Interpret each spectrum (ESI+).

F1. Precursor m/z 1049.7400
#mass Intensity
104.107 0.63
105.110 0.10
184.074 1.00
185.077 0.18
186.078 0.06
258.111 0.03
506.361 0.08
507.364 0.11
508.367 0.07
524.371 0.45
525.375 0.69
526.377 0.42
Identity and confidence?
The ion is C52H109N2O14P2+. What was isolated is the M+2 isotope of that ion. RT = 553 s

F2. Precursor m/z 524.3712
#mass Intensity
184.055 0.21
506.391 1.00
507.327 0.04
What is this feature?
The ion is C26H55NO7P+. This scan alone may not settle the call. Some main peaks are unassigned, so the spectrum may be mixed. RT = 570 s

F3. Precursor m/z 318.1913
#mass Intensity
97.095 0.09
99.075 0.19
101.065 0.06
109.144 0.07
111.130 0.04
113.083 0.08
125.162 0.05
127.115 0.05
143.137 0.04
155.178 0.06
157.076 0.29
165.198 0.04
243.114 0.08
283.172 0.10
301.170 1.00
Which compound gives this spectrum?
The ion is C15H28NO6+. This scan alone may not settle the call. Some main peaks are unassigned, so the spectrum may be mixed. RT = 534 s

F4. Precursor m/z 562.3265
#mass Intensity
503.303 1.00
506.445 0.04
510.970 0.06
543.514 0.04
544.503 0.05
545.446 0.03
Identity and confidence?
The ion is C26H54KNO7P+. This scan alone may not settle the call. Some main peaks are unassigned, so the spectrum may be mixed. RT = 555 s

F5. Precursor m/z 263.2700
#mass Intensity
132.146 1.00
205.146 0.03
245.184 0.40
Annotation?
Tentative composition C14H35N2O2+. This scan alone may not settle the call. Some main peaks are unassigned, so the spectrum may be mixed. RT = 568 s

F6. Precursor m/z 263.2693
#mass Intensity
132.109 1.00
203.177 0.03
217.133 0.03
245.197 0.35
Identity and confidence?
Tentative composition C14H35N2O2+. This scan alone may not settle the call. Some main peaks are unassigned, so the spectrum may be mixed. RT = 543 s

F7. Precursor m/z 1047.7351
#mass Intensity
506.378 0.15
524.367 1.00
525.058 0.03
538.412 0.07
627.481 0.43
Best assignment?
The ion is C52H109N2O14P2+. This scan alone may not settle the call. Some main peaks are unassigned, so the spectrum may be mixed. RT = 551 s

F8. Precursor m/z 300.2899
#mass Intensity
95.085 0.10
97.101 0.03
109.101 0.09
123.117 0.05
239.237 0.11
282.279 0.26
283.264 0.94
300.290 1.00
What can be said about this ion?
Mass differences fit NH3 to 283.264, H2O to 282.279. Fragment formulas: 283.264 C18H35O2+, 282.279 C18H36NO+, 239.237 C16H31O+, 95.085 C7H11+. [M+H]+ of C18H37NO2; probably Palmitoylethanolamide, CCCCCCCCCCCCCCCC(=O)NCCO or a near isomer. Class: Organonitrogen compounds. RT = 537 s.
Candidates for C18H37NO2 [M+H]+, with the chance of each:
Palmitoylethanolamide, CCCCCCCCCCCCCCCC(=O)NCCO: 74%
2-aminoethyl hexadecanoate, CCCCCCCCCCCCCCCC(=O)OCCN: 4%
something else: 22%

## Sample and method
MS platform: LTQ Velos ETD
Preparation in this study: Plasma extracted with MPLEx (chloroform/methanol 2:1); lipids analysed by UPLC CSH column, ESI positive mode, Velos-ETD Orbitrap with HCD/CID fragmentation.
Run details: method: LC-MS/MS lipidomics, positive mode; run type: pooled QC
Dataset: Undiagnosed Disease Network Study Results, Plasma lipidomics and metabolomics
